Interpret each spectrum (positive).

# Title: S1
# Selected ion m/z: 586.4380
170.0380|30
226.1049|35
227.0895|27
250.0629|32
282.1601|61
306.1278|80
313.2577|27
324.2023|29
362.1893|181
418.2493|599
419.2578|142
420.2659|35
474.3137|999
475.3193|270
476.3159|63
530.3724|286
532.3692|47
Likely formula C36H60NO3P ([M+H]+, ion C36H61NO3P+). Class: Benzene and substituted derivatives. Confidence 0.82. tR 9.7 min.
Possible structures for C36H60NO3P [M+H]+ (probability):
- CCCCN(CCCC)P(=O)(Oc1ccc(C(C)(C)C)cc1C(C)(C)C)Oc1ccc(C(C)(C)C)cc1C(C)(C)C (in silico): 11%
- CC(C)(C)c1cc(C(C)(C)C)c(OP(N)(=O)Oc2c(C(C)(C)C)cc(C(C)(C)C)cc2C(C)(C)C)c(C(C)(C)C)c1 (in silico): 3%
- something else: 86%
Peak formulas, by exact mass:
- 362.1893 C20H29NO3P+
- 418.2493 C24H37NO3P+
- 419.2578 C24H38NO3P+•
- 474.3137 C28H45NO3P+

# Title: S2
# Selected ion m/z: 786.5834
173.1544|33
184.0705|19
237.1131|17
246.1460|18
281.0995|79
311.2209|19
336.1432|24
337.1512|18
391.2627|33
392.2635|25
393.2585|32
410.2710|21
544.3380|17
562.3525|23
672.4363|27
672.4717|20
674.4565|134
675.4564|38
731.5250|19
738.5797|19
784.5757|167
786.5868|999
Losses from the precursor: CH4S to 738.5797. tR 9.9 min.

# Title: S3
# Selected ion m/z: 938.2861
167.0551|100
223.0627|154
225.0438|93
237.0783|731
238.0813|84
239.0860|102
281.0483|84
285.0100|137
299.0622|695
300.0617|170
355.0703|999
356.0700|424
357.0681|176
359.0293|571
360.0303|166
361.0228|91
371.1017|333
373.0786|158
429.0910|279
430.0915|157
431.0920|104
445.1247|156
Reads as siloxane background ion. Confidence 0.95. tR 9.6 min.

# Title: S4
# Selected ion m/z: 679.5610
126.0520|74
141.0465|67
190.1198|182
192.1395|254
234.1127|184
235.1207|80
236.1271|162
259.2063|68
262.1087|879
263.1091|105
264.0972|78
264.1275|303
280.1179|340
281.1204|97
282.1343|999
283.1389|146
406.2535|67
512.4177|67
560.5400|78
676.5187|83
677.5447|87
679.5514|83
No confident match or formula. tR 9.5 min.

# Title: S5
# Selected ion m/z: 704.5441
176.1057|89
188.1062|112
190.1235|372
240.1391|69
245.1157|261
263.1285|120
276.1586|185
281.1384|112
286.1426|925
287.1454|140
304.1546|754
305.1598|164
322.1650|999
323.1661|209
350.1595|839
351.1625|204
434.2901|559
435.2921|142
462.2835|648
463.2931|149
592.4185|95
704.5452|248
Candidate ion formulas, none certain: C42H74NO7+ (score 0.81, explains 90%). Top candidate: [M+H]+ of C42H73NO7. Under C42H74NO7+: peaks explained: 592.4185 C34H58NO7+, 462.2835 C26H40NO6+, 434.2901 C25H40NO5+, 350.1595 C18H24NO6+, 322.1650 C17H24NO5+, 304.1546 C17H22NO4+, 286.1426 C17H20NO3+, 281.1384 C15H21O5+, 276.1586 C16H22NO3+, 263.1285 C15H19O4+, 245.1157 C15H17O3+, 240.1391 C16H18NO+, 190.1235 C12H16NO+, 188.1062 C12H14NO+. tR 10.1 min.

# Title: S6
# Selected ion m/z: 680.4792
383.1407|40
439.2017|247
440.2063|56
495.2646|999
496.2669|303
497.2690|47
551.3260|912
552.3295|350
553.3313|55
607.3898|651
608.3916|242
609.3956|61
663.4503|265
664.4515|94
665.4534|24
[M+NH4]+ of C42H63O4P, probably Tris(2,4-di-tert-butylphenyl)phosphate, CC(C)(C)c1ccc(OP(=O)(Oc2ccc(C(C)(C)C)cc2C(C)(C)C)Oc2ccc(C(C)(C)C)cc2C(C)(C)C)c(C(C)(C)C)c1. Class: Organic phosphoric acids and derivatives. Confidence 0.80. tR 10.2 min.
Possible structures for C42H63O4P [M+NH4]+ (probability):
- Tris(2,4-di-tert-butylphenyl)phosphate, CC(C)(C)c1ccc(OP(=O)(Oc2ccc(C(C)(C)C)cc2C(C)(C)C)Oc2ccc(C(C)(C)C)cc2C(C)(C)C)c(C(C)(C)C)c1: 80%
- something else: 20%
Peak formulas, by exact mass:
- 383.1407 C22H24O4P+
- 439.2017 C26H32O4P+
- 495.2646 C30H40O4P+
- 551.3260 C34H48O4P+
- 607.3898 C38H56O4P+ (loss of C4H11N)
- 663.4503 C42H64O4P+ (loss of NH3)

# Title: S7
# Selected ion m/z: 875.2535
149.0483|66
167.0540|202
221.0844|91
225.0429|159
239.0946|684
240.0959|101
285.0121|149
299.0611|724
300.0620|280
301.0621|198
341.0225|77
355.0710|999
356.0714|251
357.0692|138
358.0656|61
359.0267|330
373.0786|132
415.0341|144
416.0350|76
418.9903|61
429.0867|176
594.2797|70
Reads as siloxane background ion. Confidence 0.95. tR 10.3 min.

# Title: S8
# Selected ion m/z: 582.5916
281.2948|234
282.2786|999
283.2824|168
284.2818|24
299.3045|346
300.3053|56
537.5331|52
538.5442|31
Likely N-[2-(hexadecanoylamino)ethyl]octadecanamide, CCCCCCCCCCCCCCCCCC(=O)NCCNC(=O)CCCCCCCCCCCCCCC or a close isomer (C36H72N2O2, [M+NH4]+). Confidence 0.71. tR 10.4 min.
Possible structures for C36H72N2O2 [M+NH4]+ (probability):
- N-[2-(hexadecanoylamino)ethyl]octadecanamide, CCCCCCCCCCCCCCCCCC(=O)NCCNC(=O)CCCCCCCCCCCCCCC: 71%
- something else: 29%
Peak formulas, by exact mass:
- 281.2948 C18H37N2+
- 282.2786 C18H36NO+
- 299.3045 C18H39N2O+
- 537.5331 C34H69N2O2+ (loss of C2H7N)

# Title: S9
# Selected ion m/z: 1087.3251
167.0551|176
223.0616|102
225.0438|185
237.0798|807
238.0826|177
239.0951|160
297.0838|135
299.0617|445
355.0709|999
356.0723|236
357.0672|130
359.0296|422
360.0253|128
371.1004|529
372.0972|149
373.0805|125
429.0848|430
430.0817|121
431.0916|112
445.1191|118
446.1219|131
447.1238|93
Reads as siloxane background ion. Confidence 0.95. tR 10.6 min.

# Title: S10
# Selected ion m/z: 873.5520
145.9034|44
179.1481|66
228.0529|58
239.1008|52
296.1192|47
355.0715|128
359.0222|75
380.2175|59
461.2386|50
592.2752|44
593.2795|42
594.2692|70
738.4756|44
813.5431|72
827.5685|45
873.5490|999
Reads as siloxane background ion. A better scan would help confirm this. Confidence 0.93. tR 10.5 min.

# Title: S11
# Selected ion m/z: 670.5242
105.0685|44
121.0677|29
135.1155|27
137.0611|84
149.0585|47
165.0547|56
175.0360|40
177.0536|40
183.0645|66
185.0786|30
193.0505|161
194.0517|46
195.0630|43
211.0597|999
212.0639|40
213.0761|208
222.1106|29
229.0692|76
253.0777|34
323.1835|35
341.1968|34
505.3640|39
Likely formula C38H68O8 ([M+NH4]+, ion C38H72NO8+). A better scan would help confirm this. Confidence 0.76. tR 9.4 min.
Possible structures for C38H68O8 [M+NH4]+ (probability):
- CCCCCCCCCCCCC(O)C1CCC(C(O)CCCC2OC(C)(C)OC2CCCCCC(O)CC2=CC(C)OC2=O)O1: 15%
- CCCCCCCCCCCCC(O)C1CCC(C(O)CCC2CC(CCCCCC(O)CC3=CC(C)OC3=O)OC(C)(C)O2)O1: 9%
- CCCCCCCCCCCCC1OC(C)(C)OC1CCC(O)C1CCC(CC(O)CCCCCC(O)CC2=CC(C)OC2=O)O1: 7%
- CCCCCCCCCCCCC(O)C1CCC(C(O)CCC(O)C2CCC(CCCCCCC(O)CC3=CC(C)OC3=O)O2)O1: 4%
- something else: 65%
Peak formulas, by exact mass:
- 165.0547 C9H9O3+
- 177.0536 C10H9O3+
- 183.0645 C9H11O4+
- 211.0597 C10H11O5+
- 213.0761 C10H13O5+

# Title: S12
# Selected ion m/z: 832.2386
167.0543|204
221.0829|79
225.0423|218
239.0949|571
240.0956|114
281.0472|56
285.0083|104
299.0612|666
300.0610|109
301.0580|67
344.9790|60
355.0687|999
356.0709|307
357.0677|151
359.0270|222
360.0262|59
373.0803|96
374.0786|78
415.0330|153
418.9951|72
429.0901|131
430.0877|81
Reads as siloxane background ion. Confidence 0.95. tR 10.1 min.

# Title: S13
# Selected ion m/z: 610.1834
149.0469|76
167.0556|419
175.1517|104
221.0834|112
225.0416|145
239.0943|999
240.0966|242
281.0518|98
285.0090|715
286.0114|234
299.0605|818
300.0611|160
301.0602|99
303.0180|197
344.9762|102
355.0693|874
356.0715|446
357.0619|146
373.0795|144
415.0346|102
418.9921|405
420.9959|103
Reads as siloxane background ion. Confidence 0.95. tR 10.1 min.

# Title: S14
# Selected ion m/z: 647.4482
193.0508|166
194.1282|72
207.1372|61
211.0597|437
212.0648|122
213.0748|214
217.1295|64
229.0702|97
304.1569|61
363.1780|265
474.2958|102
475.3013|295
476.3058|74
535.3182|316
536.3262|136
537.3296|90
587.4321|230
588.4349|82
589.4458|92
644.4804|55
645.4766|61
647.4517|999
Likely formula C36H64O8 ([M+Na]+, ion C36H64NaO8+). A better scan would help confirm this. Confidence 0.80. tR 9.4 min.
Peak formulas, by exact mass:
- 207.1372 C13H19O2+
- 211.0597 C10H11O5+
- 213.0748 C10H13O5+
- 229.0702 C10H13O6+
- 363.1780 C18H28NaO6+
- 474.2958 C26H43NaO6+•
- 475.3013 C26H44NaO6+
- 587.4321 C36H59O6+ (loss of H5NaO2)
- 647.4517 C36H64NaO8+ (precursor)

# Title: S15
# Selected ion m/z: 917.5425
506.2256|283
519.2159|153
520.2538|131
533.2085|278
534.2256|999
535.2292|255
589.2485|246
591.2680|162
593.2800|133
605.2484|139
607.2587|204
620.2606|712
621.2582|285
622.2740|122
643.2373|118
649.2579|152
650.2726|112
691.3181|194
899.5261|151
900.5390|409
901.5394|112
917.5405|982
Likely formula C55H72N4O8 ([M+H]+, ion C55H73N4O8+). A better scan would help confirm this. Confidence 0.72. tR 10.0 min.
Peak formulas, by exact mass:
- 506.2256 C28H32N3O6+
- 519.2159 C34H31O5+
- 533.2085 C33H29N2O5+
- 589.2485 C37H35NO6+•
- 591.2680 C33H39N2O8+
- 605.2484 C36H35N3O6+•
- 607.2587 C37H37NO7+•
- 620.2606 C38H38NO7+
- 621.2582 C37H37N2O7+
- 650.2726 C39H40NO8+
- 900.5390 C55H72N4O7+•
- 917.5405 C55H73N4O8+ (precursor)

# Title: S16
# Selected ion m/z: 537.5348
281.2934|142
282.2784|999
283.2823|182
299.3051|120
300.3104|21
[M+H]+ of C34H68N2O2; a weak lead is N-[2-(hexadecanoylamino)ethyl]hexadecanamide, CCCCCCCCCCCCCCCC(=O)NCCNC(=O)CCCCCCCCCCCCCCC or something close to it. Class: Fatty Acyls. Confidence 0.68. tR 10.4 min.
Possible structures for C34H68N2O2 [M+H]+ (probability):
- N-[2-(hexadecanoylamino)ethyl]hexadecanamide, CCCCCCCCCCCCCCCC(=O)NCCNC(=O)CCCCCCCCCCCCCCC: 68%
- something else: 32%
Peak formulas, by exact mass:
- 282.2784 C18H36NO+
- 299.3051 C18H39N2O+

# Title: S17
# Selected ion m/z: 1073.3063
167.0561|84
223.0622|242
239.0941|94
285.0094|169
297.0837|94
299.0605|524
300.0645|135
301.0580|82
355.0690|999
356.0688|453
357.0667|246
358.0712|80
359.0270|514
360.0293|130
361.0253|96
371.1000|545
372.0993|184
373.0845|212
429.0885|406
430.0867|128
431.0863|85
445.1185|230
Reads as siloxane background ion. Confidence 0.95. tR 9.7 min.

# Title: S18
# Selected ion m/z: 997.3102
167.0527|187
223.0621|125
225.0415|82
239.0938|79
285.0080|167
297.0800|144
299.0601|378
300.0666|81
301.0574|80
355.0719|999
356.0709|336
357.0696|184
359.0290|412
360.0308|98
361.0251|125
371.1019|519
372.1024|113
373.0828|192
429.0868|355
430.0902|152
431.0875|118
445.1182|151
Reads as siloxane background ion. Confidence 0.95. tR 10.6 min.

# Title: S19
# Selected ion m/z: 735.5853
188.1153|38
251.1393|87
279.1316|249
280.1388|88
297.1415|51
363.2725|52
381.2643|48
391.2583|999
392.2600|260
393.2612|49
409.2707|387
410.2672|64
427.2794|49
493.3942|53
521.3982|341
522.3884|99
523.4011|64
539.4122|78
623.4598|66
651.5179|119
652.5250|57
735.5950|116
Ion formula probably C43H79N2O7+. Confidence 0.59. tR 9.7 min.
Peak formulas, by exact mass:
- 251.1393 C13H19N2O3+
- 280.1388 C11H22NO7+
- 363.2725 C19H39O6+
- 381.2643 C22H37O5+
- 391.2583 C22H35N2O4+
- 409.2707 C22H37N2O5+
- 427.2794 C22H39N2O6+
- 623.4598 C35H63N2O7+
- 651.5179 C39H71O7+ (loss of C4H8N2)
- 735.5950 C43H79N2O7+ (precursor)

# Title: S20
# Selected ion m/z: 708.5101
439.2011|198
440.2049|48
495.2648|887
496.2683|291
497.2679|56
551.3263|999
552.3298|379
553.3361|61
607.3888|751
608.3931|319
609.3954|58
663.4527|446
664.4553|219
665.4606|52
Losses from the precursor: C2H7N to 663.4527. Candidate ion formulas, none certain: C37H76NO7P2+ (score 0.12, explains 79%). tR 10.2 min.

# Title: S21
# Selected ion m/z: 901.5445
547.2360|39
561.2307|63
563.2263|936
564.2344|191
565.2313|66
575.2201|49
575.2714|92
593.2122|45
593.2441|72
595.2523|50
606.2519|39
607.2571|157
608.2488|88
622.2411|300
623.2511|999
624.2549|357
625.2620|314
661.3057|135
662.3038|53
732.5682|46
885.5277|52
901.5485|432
Ion formula probably C55H73N4O7+. A better scan would help confirm this. Confidence 0.71. tR 10.4 min.
Peak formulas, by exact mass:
- 563.2263 C33H31N4O5+
- 564.2344 C33H32N4O5+•
- 575.2201 C35H31N2O6+
- 595.2523 C34H35N4O6+
- 607.2571 C35H35N4O6+
- 622.2411 C35H34N4O7+•
- 623.2511 C35H35N4O7+
- 625.2620 C35H37N4O7+
- 661.3057 C41H43NO7+•

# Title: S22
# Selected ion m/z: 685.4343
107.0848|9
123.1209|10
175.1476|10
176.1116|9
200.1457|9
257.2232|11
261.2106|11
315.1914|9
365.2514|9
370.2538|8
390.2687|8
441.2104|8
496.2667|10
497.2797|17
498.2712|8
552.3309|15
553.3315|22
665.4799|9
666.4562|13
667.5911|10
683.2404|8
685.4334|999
Ion formula probably C42H63NaO4P+. This ion alone may not settle the call. tR 10.2 min.

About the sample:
Sample origin: Atta texana
Instrument: maXis
Extract: dichloromethane-methanol (2:1)
Material: fungus garden
Method: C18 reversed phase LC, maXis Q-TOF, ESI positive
Setting: fungus garden layer B
Title: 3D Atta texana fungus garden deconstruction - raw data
Keywords: Atta texana, Fungus-growing Atta texana
Accession: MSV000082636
